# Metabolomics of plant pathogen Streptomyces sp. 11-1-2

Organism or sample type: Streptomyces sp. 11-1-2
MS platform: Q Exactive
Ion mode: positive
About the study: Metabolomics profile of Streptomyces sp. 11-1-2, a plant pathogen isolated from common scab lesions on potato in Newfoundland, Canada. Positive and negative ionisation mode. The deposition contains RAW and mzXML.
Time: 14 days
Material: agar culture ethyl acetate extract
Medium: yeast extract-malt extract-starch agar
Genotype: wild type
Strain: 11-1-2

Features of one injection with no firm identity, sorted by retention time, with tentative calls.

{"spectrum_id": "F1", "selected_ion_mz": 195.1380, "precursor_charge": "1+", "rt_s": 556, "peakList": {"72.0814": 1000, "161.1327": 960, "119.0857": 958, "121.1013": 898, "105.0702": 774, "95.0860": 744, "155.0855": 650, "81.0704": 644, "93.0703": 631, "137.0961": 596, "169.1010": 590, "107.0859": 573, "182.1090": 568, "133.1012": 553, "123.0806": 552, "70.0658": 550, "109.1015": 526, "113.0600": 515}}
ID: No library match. Formula: undetermined. Small ions: 161.1327 C12H17+, 137.0961 C9H13O+, 133.1012 C10H13+, 123.0806 C8H11O+, 121.1013 C9H13+, 119.0857 C9H11+, 113.0600 C6H9O2+, 109.1015 C8H13+, 107.0859 C8H11+, 105.0702 C8H9+, 95.0860 C7H11+, 93.0703 C7H9+, 81.0704 C6H9+.

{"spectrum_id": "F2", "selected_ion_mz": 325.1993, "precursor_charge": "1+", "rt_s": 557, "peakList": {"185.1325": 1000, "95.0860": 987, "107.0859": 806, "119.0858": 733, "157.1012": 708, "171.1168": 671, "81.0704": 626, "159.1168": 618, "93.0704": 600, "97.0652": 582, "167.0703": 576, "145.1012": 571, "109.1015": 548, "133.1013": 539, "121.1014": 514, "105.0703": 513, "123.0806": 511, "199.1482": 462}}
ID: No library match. Formula: undetermined. Small ions: 171.1168 C13H15+, 159.1168 C12H15+, 157.1012 C12H13+, 145.1012 C11H13+, 133.1013 C10H13+, 123.0806 C8H11O+, 121.1014 C9H13+, 119.0858 C9H11+, 109.1015 C8H13+, 107.0859 C8H11+, 105.0703 C8H9+, 97.0652 C6H9O+, 95.0860 C7H11+, 93.0704 C7H9+, 81.0704 C6H9+.

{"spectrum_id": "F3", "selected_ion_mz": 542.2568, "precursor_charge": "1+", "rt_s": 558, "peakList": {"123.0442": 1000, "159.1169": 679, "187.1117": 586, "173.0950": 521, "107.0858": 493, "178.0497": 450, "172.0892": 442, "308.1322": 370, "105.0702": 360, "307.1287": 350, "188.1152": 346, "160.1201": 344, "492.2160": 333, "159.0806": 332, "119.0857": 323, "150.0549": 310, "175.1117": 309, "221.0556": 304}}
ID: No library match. Formula: undetermined. Small ions: 159.1169 C12H15+, 150.0549 C8H8NO2+, 123.0442 C7H7O2+, 119.0857 C9H11+, 107.0858 C8H11+, 105.0702 C8H9+.

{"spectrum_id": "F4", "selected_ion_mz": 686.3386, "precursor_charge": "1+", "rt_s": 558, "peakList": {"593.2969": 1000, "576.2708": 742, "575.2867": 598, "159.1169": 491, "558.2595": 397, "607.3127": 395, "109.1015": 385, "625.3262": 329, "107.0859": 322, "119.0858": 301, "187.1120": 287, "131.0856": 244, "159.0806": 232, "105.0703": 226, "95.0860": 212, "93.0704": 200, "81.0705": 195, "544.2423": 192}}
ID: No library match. Formula: undetermined. Small ions: 159.1169 C12H15+, 131.0856 C10H11+, 119.0858 C9H11+, 109.1015 C8H13+, 107.0859 C8H11+, 105.0703 C8H9+, 95.0860 C7H11+, 93.0704 C7H9+.

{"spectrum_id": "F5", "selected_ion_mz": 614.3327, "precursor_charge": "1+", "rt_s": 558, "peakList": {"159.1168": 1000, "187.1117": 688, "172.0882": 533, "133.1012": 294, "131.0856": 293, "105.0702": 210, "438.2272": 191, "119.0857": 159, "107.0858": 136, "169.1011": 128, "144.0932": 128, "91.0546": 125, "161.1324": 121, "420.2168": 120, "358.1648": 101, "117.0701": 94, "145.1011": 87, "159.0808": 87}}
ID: Ion formula probably C34H48NO9+.
Peak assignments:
- 91.0546 C7H7+
- 105.0702 C8H9+
- 107.0858 C8H11+
- 117.0701 C9H9+
- 119.0857 C9H11+
- 131.0856 C10H11+
- 133.1012 C10H13+
- 144.0932 C11H12+•
- 145.1011 C11H13+
- 159.0808 C11H11O+
- 159.1168 C12H15+
- 161.1324 C12H17+
- 169.1011 C13H13+
- 172.0882 C12H12O+•
- 187.1117 C13H15O+
- 358.1648 C20H24NO5+
- 420.2168 C26H30NO4+
- 438.2272 C26H32NO5+

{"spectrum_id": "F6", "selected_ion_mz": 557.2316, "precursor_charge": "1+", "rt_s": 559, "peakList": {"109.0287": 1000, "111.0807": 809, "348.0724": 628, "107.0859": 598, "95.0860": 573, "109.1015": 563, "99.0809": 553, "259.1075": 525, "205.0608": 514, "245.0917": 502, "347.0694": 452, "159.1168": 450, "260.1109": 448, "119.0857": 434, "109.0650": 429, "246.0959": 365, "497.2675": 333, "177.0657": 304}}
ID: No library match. Formula: undetermined. Small ions: 159.1168 C12H15+, 119.0857 C9H11+, 111.0807 C7H11O+, 109.1015 C8H13+, 109.0650 C7H9O+, 109.0287 C6H5O2+, 107.0859 C8H11+, 99.0809 C6H11O+, 95.0860 C7H11+.

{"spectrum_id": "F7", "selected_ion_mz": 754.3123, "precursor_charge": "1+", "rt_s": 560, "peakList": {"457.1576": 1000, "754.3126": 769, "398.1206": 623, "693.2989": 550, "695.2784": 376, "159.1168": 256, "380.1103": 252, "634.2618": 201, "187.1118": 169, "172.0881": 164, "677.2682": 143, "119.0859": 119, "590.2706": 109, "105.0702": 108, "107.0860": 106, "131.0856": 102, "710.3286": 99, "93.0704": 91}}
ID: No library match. Formula: undetermined. Small ions: 159.1168 C12H15+, 131.0856 C10H11+, 119.0859 C9H11+, 107.0860 C8H11+, 105.0702 C8H9+, 93.0704 C7H9+.

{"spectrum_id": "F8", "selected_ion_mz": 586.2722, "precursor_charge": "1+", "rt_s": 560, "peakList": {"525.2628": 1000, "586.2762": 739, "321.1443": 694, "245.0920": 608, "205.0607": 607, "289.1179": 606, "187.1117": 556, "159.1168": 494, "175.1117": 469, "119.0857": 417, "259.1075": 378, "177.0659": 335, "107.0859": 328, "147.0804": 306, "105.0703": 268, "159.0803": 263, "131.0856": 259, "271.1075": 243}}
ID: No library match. Formula: undetermined. Small ions: 159.1168 C12H15+, 159.0803 C11H11O+, 147.0804 C10H11O+, 131.0856 C10H11+, 119.0857 C9H11+, 107.0859 C8H11+, 105.0703 C8H9+.

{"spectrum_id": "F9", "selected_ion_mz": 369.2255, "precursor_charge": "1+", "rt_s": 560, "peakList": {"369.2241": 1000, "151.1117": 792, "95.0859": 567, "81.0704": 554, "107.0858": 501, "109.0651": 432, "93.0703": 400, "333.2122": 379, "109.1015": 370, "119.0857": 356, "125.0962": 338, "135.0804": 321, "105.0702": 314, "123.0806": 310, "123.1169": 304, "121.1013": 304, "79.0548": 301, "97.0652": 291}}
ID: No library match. Formula: undetermined. Small ions: 151.1117 C10H15O+, 135.0804 C9H11O+, 125.0962 C8H13O+, 123.1169 C9H15+, 123.0806 C8H11O+, 121.1013 C9H13+, 119.0857 C9H11+, 109.1015 C8H13+, 109.0651 C7H9O+, 107.0858 C8H11+, 105.0702 C8H9+, 97.0652 C6H9O+, 95.0859 C7H11+, 93.0703 C7H9+, 81.0704 C6H9+, 79.0548 C6H7+.

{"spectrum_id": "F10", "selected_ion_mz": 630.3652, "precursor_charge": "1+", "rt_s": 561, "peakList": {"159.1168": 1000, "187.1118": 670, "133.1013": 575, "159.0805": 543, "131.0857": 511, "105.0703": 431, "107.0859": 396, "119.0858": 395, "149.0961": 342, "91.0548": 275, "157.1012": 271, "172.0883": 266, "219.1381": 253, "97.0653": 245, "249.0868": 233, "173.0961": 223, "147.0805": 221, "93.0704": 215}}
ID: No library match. Formula: undetermined. Small ions: 159.1168 C12H15+, 157.1012 C12H13+, 149.0961 C10H13O+, 133.1013 C10H13+, 131.0857 C10H11+, 119.0858 C9H11+, 107.0859 C8H11+, 105.0703 C8H9+, 97.0653 C6H9O+, 93.0704 C7H9+, 91.0548 C7H7+.

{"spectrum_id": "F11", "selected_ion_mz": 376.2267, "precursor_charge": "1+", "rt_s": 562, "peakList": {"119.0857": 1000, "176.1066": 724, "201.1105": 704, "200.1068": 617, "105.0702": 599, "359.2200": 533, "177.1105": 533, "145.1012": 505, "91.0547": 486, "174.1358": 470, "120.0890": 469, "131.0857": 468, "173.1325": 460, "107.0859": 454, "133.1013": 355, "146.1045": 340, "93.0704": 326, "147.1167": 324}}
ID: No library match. Formula: undetermined. Small ions: 173.1325 C13H17+, 147.1167 C11H15+, 145.1012 C11H13+, 133.1013 C10H13+, 131.0857 C10H11+, 119.0857 C9H11+, 107.0859 C8H11+, 105.0702 C8H9+, 93.0704 C7H9+, 91.0547 C7H7+.

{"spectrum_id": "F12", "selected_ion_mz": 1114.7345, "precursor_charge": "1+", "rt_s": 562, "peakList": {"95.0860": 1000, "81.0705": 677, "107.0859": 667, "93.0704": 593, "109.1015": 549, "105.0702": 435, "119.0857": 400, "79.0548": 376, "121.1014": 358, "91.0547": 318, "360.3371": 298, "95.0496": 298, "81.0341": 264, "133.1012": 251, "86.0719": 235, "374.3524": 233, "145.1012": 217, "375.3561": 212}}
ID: Ion formula probably C58H104N3O17+.
Peak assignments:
- 79.0548 C6H7+
- 81.0341 C5H5O+
- 81.0705 C6H9+
- 86.0719 C3H8N3+
- 91.0547 C7H7+
- 93.0704 C7H9+
- 95.0496 C6H7O+
- 95.0860 C7H11+
- 105.0702 C8H9+
- 107.0859 C8H11+
- 109.1015 C8H13+
- 119.0857 C9H11+
- 121.1014 C9H13+
- 133.1012 C10H13+
- 145.1012 C11H13+
- 360.3371 C23H42N3+

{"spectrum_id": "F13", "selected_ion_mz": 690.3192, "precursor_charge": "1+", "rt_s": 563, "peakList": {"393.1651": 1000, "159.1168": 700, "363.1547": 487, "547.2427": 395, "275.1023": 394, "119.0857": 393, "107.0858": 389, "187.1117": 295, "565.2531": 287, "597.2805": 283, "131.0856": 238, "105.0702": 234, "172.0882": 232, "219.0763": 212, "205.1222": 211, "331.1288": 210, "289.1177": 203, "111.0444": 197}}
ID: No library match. Formula: undetermined. Small ions: 159.1168 C12H15+, 131.0856 C10H11+, 119.0857 C9H11+, 111.0444 C6H7O2+, 107.0858 C8H11+, 105.0702 C8H9+.

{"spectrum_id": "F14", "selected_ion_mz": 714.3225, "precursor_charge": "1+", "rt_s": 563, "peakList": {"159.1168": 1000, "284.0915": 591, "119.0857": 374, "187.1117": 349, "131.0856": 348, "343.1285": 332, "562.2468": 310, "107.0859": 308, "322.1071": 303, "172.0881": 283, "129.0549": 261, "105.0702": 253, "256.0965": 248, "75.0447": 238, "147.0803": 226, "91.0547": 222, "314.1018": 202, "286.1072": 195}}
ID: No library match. Formula: undetermined. Small ions: 159.1168 C12H15+, 147.0803 C10H11O+, 131.0856 C10H11+, 129.0549 C6H9O3+, 119.0857 C9H11+, 107.0859 C8H11+, 105.0702 C8H9+, 91.0547 C7H7+.

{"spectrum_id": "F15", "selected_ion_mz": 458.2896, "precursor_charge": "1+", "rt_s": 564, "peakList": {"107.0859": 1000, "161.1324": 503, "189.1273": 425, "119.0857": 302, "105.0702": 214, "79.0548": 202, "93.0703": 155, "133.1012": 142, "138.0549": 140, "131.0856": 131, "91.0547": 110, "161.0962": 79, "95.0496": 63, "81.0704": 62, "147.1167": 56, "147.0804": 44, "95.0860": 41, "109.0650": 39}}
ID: C27H40NO5+; most likely C27H39NO5 as [M+H]+. No structure assigned.
Peak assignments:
- 79.0548 C6H7+
- 81.0704 C6H9+
- 91.0547 C7H7+
- 93.0703 C7H9+
- 95.0496 C6H7O+
- 95.0860 C7H11+
- 105.0702 C8H9+
- 107.0859 C8H11+
- 119.0857 C9H11+
- 131.0856 C10H11+
- 133.1012 C10H13+
- 138.0549 C7H8NO2+
- 147.0804 C10H11O+
- 147.1167 C11H15+
- 161.0962 C11H13O+
- 161.1324 C12H17+
- 189.1273 C13H17O+

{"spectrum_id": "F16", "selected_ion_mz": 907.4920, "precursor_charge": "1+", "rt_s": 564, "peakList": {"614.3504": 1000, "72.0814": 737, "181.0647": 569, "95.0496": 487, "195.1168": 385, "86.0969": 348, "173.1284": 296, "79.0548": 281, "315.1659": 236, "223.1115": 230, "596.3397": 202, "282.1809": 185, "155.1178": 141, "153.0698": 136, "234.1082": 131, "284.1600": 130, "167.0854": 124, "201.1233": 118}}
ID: Ion formula probably C46H67N8O11+.
Candidates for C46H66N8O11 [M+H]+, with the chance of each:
- CC=CC=CC=Cc1ccccc1C=CC(=O)NC(C)C(=O)NC1COC(=O)C(C(C)C(=O)O)NC(=O)C(CNC(=O)C(N)C(C)C)NC(=O)C(C(C)C)NC(=O)C(CC(C)C)NC1=O: 0.37
- none of these: 0.63
Peak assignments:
- 72.0814 C4H10N+
- 79.0548 C6H7+
- 86.0969 C5H12N+
- 95.0496 C6H7O+
- 153.0698 C12H9+
- 155.1178 C8H15N2O+
- 167.0854 C13H11+
- 173.1284 C8H17N2O2+
- 181.0647 C13H9O+
- 195.1168 C15H15+
- 201.1233 C9H17N2O3+
- 223.1115 C16H15O+
- 234.1082 C8H16N3O5+
- 282.1809 C14H24N3O3+

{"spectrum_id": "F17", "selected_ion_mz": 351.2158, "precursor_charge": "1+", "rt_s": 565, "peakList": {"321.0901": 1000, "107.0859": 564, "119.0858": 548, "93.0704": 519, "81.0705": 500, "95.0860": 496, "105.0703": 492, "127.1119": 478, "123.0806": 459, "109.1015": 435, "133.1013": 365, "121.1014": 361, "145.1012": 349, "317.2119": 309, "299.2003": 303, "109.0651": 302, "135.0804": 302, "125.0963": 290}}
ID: C20H31O5+; most likely C20H30O5 as [M+H]+. No structure assigned.
Peak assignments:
- 81.0705 C6H9+
- 93.0704 C7H9+
- 95.0860 C7H11+
- 105.0703 C8H9+
- 107.0859 C8H11+
- 109.0651 C7H9O+
- 109.1015 C8H13+
- 119.0858 C9H11+
- 121.1014 C9H13+
- 123.0806 C8H11O+
- 125.0963 C8H13O+
- 127.1119 C8H15O+
- 133.1013 C10H13+
- 135.0804 C9H11O+
- 145.1012 C11H13+

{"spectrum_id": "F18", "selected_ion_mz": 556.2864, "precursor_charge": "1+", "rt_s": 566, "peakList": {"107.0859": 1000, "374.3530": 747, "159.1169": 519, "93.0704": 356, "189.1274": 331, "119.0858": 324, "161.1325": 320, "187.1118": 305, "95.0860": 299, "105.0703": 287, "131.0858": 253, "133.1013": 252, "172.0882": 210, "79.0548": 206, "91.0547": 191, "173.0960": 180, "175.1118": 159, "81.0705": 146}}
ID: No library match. Formula: undetermined. Small ions: 173.0960 C12H13O+, 161.1325 C12H17+, 159.1169 C12H15+, 133.1013 C10H13+, 131.0858 C10H11+, 119.0858 C9H11+, 107.0859 C8H11+, 105.0703 C8H9+, 95.0860 C7H11+, 93.0704 C7H9+, 91.0547 C7H7+, 81.0705 C6H9+, 79.0548 C6H7+.

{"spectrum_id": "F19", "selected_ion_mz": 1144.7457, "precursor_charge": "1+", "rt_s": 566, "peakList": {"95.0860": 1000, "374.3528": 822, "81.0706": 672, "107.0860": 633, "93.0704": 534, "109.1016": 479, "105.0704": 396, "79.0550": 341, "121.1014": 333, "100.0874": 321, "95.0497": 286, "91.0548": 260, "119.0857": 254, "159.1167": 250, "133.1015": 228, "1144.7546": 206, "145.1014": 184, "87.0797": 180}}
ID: Tentatively CNC(=N)NCCCCCC=C(C)CC(C)C1OC(=O)C(C)C(O)C=CC(C)C(O)CC(O)C(C)C(O)CCC(C)C(O)CC2(O)OC(CC(OC(=O)CC(=O)OC)CC(O)CC(O)C(C)C(O)C(C)=CCCC1C)CC(O)C2O or a related isomer (C59H105N3O18, [M+H]+).
Candidates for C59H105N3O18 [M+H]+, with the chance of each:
- CNC(=N)NCCCCCC=C(C)CC(C)C1OC(=O)C(C)C(O)C=CC(C)C(O)CC(O)C(C)C(O)CCC(C)C(O)CC2(O)OC(CC(OC(=O)CC(=O)OC)CC(O)CC(O)C(C)C(O)C(C)=CCCC1C)CC(O)C2O: 0.18
- Methyl guanidylfungin A, CNC(=N)NCCCCCC=C(C)CC(C)C1OC(=O)C(C)C(O)C=CC(C)C(O)CC(O)C(C)C(O)CCC(C)C(O)CC2(OC)OC(CC(OC(=O)CC(=O)O)CC(O)CC(O)C(C)C(O)C(C)=CCCC1C)CC(O)C2O: 0.06
- none of these: 0.76
Peak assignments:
- 79.0550 C6H7+
- 81.0706 C6H9+
- 87.0797 C5H11O+
- 91.0548 C7H7+
- 93.0704 C7H9+
- 95.0497 C6H7O+
- 95.0860 C7H11+
- 100.0874 C4H10N3+
- 105.0704 C8H9+
- 107.0860 C8H11+
- 109.1016 C8H13+
- 119.0857 C9H11+
- 121.1014 C9H13+
- 133.1015 C10H13+
- 145.1014 C11H13+
- 159.1167 C12H15+
- 374.3528 C24H44N3+
- 1144.7546 C59H106N3O18+ precursor

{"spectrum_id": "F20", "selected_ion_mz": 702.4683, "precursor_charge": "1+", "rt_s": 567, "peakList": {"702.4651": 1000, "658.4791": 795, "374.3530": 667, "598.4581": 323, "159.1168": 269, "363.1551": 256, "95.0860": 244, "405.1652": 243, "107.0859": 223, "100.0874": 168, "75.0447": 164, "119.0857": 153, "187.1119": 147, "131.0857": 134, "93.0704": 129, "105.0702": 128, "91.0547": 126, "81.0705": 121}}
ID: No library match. Ranked ion formulas (unconfirmed): C39H64N3O8+ (score 0.28, explains 92%). Precursor loses CO2 to 658.4791. Small ions: 159.1168 C12H15+, 131.0857 C10H11+, 119.0857 C9H11+, 107.0859 C8H11+, 105.0702 C8H9+, 100.0874 C4H10N3+, 95.0860 C7H11+, 93.0704 C7H9+, 91.0547 C7H7+.

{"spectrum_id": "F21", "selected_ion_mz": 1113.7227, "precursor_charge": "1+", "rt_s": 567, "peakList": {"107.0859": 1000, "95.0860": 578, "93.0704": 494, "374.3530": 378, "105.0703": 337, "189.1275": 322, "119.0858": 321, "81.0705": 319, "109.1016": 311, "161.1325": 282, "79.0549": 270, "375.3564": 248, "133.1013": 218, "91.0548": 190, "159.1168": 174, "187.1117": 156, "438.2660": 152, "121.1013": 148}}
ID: C58H102N3O17+; most likely C58H103N3O18 as [M+H-H2O]+. No structure assigned. The selected precursor is its M+1 isotope peak.

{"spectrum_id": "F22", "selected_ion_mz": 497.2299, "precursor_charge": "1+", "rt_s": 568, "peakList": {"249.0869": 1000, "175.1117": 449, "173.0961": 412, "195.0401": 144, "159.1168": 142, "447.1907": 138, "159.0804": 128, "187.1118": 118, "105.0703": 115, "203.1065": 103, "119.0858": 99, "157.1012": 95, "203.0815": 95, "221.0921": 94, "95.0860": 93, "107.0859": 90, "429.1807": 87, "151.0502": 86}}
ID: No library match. Formula: undetermined. Small ions: 159.1168 C12H15+, 159.0804 C11H11O+, 157.1012 C12H13+, 151.0502 C7H7N2O2+, 119.0858 C9H11+, 107.0859 C8H11+, 105.0703 C8H9+, 95.0860 C7H11+.

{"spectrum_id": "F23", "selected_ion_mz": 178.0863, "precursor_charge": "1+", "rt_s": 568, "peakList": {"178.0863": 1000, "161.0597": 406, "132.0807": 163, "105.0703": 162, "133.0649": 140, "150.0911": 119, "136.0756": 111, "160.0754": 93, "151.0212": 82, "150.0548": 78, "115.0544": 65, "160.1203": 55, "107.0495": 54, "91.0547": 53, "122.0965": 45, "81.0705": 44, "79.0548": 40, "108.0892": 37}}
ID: Ion formula probably C10H12NO2+. This scan alone may not settle the call.
Peak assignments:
- 79.0548 C6H7+ loss of C4H5NO2
- 81.0705 C6H9+ loss of C4H3NO2
- 91.0547 C7H7+ loss of C3H5NO2
- 105.0703 C8H9+ loss of C2H3NO2
- 107.0495 C7H7O+ loss of C3H5NO
- 115.0544 C9H7+ loss of CH5NO2
- 122.0965 C8H12N+ loss of C2O2
- 132.0807 C9H10N+ loss of CH2O2
- 133.0649 C9H9O+ loss of CH3NO
- 136.0756 C8H10NO+ loss of C2H2O
- 150.0548 C8H8NO2+ loss of C2H4
- 150.0911 C9H12NO+ loss of CO
- 160.0754 C10H10NO+ loss of H2O
- 161.0597 C10H9O2+ loss of NH3
- 178.0863 C10H12NO2+ precursor

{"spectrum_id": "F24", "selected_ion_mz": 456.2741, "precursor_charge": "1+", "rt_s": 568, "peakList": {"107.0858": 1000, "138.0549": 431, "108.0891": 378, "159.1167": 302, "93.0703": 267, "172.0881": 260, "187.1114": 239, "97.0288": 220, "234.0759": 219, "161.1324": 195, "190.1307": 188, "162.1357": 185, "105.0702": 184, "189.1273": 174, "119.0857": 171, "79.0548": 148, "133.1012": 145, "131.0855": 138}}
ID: C27H38NO5+; most likely C27H37NO5 as [M+H]+. No structure assigned.
Peak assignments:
- 79.0548 C6H7+
- 93.0703 C7H9+
- 97.0288 C5H5O2+
- 105.0702 C8H9+
- 107.0858 C8H11+
- 119.0857 C9H11+
- 131.0855 C10H11+
- 133.1012 C10H13+
- 138.0549 C7H8NO2+
- 159.1167 C12H15+
- 161.1324 C12H17+
- 172.0881 C12H12O+•
- 187.1114 C13H15O+
- 189.1273 C13H17O+
- 234.0759 C12H12NO4+

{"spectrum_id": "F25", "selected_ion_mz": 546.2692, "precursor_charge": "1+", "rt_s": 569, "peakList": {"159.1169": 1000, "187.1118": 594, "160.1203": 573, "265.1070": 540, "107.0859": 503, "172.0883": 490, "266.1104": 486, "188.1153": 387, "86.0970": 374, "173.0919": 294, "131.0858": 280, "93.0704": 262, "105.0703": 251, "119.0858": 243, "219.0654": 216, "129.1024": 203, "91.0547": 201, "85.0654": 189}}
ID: Ion formula probably C27H41NNaO9+. Another ion of the same compound would help confirm this.
Peak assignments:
- 85.0654 C5H9O+
- 86.0970 C5H12N+
- 91.0547 C7H7+
- 93.0704 C7H9+
- 105.0703 C8H9+
- 107.0859 C8H11+
- 119.0858 C9H11+
- 131.0858 C10H11+
- 159.1169 C12H15+
- 172.0883 C12H12O+•
- 187.1118 C13H15O+
- 219.0654 C12H11O4+
- 265.1070 C14H17O5+
- 266.1104 C21H14+•
